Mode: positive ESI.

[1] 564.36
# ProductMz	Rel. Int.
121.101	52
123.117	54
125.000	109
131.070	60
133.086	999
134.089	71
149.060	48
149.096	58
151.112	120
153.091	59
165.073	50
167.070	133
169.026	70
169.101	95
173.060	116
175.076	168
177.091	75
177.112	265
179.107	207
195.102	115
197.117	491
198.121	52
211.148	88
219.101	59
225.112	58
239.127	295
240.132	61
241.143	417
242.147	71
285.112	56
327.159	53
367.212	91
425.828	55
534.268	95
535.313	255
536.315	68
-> Small ions: 123.117 C9H15+, 121.101 C9H13+. No confident formula. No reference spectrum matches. Eluted at 14.3 min.

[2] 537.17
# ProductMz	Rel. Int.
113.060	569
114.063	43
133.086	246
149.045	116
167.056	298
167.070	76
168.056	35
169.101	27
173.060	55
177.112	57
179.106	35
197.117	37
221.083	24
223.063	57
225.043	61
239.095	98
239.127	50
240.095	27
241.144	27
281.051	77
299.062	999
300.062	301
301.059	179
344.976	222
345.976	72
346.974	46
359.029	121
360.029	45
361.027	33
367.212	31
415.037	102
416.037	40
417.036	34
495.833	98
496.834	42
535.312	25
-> Reads as siloxane background ion. (p = 0.95). Eluted at 14.3 min.

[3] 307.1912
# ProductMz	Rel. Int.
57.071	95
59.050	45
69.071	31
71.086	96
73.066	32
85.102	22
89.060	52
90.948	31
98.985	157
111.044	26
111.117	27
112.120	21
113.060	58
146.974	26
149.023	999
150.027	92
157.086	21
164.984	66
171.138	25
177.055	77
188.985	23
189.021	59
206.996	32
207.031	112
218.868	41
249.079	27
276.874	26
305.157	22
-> Small ions: 113.060 C6H9O2+, 89.060 C4H9O2+, 71.086 C5H11+. No confident formula. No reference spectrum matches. Eluted at 14.3 min.

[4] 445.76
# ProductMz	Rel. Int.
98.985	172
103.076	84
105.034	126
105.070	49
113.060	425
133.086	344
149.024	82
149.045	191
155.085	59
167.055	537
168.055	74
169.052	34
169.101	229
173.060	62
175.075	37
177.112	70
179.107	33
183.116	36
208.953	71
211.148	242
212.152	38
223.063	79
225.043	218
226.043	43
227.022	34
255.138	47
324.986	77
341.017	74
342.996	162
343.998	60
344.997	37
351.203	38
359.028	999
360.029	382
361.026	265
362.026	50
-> Small ions: 113.060 C6H9O2+, 103.076 C5H11O2+. No confident formula. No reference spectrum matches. Eluted at 14.3 min.

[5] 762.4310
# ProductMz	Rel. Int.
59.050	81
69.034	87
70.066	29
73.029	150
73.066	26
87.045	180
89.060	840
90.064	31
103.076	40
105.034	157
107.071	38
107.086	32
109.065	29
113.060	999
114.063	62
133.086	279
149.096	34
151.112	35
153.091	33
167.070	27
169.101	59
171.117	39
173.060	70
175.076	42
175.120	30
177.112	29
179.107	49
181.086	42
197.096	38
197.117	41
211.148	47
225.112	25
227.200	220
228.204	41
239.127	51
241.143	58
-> Small ions: 113.060 C6H9O2+, 89.060 C4H9O2+, 87.045 C4H7O2+, 73.029 C3H5O2+, 69.034 C4H5O+, 59.050 C3H7O+. No confident formula. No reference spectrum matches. Eluted at 14.3 min.

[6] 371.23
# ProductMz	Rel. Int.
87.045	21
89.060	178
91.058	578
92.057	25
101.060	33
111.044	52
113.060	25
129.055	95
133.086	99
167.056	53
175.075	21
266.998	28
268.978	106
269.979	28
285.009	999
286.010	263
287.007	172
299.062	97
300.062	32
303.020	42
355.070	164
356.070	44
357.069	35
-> Reads as siloxane background ion. (p = 0.95). Eluted at 14.4 min.

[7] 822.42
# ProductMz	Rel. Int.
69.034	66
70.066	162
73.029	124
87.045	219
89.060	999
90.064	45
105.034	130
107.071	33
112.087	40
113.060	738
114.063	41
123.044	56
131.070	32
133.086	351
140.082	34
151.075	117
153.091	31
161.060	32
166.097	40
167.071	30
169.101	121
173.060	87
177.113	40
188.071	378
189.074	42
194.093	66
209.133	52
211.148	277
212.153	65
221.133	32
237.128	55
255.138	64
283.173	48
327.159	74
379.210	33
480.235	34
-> Small ions: 123.044 C7H7O2+, 113.060 C6H9O2+, 89.060 C4H9O2+, 87.045 C4H7O2+, 73.029 C3H5O2+, 70.066 C4H8N+, 69.034 C4H5O+. No confident formula. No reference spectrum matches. Eluted at 14.4 min.

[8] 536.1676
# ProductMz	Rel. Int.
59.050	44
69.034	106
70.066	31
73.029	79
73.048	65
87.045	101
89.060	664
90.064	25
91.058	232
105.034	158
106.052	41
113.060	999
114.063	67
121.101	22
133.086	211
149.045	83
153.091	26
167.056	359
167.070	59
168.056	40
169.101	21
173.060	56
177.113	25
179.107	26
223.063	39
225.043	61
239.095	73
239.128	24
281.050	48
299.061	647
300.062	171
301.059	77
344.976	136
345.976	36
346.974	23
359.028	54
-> Reads as siloxane background ion. A better scan would help confirm this. (p = 0.84). Eluted at 14.4 min.

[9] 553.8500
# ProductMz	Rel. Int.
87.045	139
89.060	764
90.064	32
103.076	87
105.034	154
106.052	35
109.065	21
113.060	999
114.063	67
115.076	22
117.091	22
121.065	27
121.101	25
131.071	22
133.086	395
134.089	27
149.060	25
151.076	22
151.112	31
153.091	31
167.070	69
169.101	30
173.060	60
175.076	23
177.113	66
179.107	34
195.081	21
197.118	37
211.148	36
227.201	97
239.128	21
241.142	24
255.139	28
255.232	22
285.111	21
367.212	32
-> Small ions: 113.060 C6H9O2+, 103.076 C5H11O2+, 89.060 C4H9O2+, 87.045 C4H7O2+. No confident formula. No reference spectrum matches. Eluted at 14.4 min.

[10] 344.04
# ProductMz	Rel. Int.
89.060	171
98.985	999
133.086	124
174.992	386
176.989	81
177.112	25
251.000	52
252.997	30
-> Small ions: 89.060 C4H9O2+. No confident formula. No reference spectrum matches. Eluted at 14.4 min.

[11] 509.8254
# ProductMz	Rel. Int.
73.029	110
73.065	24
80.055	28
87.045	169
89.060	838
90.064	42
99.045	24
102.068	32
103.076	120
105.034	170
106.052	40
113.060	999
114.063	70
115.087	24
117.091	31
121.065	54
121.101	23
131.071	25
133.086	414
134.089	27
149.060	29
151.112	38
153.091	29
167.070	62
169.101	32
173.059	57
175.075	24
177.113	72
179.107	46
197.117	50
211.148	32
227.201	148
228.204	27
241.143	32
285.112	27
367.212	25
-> Small ions: 121.065 C8H9O+, 113.060 C6H9O2+, 103.076 C5H11O2+, 89.060 C4H9O2+, 87.045 C4H7O2+, 73.029 C3H5O2+. No confident formula. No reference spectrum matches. Eluted at 14.4 min.

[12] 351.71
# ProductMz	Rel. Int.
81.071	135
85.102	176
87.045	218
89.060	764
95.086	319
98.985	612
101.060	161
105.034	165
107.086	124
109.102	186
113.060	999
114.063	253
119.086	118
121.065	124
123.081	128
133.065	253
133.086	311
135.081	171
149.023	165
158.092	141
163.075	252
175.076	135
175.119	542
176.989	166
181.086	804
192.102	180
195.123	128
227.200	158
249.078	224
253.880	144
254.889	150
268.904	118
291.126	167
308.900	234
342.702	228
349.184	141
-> Small ions: 133.065 C9H9O+, 123.081 C8H11O+, 121.065 C8H9O+, 119.086 C9H11+, 113.060 C6H9O2+, 109.102 C8H13+, 107.086 C8H11+, 101.060 C5H9O2+, 95.086 C7H11+, 89.060 C4H9O2+, 87.045 C4H7O2+, 85.102 C6H13+, 81.071 C6H9+. No confident formula. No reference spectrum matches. Eluted at 14.5 min.

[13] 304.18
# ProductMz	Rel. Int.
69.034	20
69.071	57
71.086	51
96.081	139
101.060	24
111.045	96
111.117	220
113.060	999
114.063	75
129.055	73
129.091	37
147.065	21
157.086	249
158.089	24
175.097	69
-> Small ions: 113.060 C6H9O2+, 111.117 C8H15+, 111.045 C6H7O2+, 96.081 C6H10N+, 71.086 C5H11+, 69.071 C5H9+. No confident formula. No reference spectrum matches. Eluted at 14.5 min.

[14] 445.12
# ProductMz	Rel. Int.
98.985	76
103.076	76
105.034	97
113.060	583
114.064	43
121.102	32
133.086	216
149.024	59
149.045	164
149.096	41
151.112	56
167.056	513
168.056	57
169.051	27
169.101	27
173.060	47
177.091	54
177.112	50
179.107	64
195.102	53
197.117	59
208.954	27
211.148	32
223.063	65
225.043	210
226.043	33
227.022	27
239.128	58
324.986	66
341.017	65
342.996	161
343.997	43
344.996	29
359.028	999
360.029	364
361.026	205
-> Reads as siloxane background ion. (p = 0.95). Eluted at 14.5 min.

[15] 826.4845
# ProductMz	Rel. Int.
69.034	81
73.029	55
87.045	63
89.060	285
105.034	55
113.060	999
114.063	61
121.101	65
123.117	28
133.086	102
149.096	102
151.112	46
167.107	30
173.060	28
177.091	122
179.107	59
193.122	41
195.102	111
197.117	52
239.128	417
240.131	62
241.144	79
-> Small ions: 121.101 C9H13+, 113.060 C6H9O2+, 89.060 C4H9O2+, 87.045 C4H7O2+, 73.029 C3H5O2+, 69.034 C4H5O+. No confident formula. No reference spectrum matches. Eluted at 14.5 min.

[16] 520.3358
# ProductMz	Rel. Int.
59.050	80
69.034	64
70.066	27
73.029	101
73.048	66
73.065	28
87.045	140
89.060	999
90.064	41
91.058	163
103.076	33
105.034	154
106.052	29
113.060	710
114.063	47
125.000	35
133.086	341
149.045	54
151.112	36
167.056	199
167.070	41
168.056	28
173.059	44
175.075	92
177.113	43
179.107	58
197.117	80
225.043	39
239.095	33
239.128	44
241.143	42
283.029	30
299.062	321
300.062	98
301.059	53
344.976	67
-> Small ions: 149.045 C5H9O5+, 113.060 C6H9O2+, 89.060 C4H9O2+, 87.045 C4H7O2+, 73.029 C3H5O2+, 69.034 C4H5O+, 59.050 C3H7O+. No confident formula. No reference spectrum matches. Eluted at 14.5 min.

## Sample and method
Species: Theonella swinhoei
Acquired on: Q Exactive
Sample metadata: strain: yellow chemotype; material: whole sponge
Data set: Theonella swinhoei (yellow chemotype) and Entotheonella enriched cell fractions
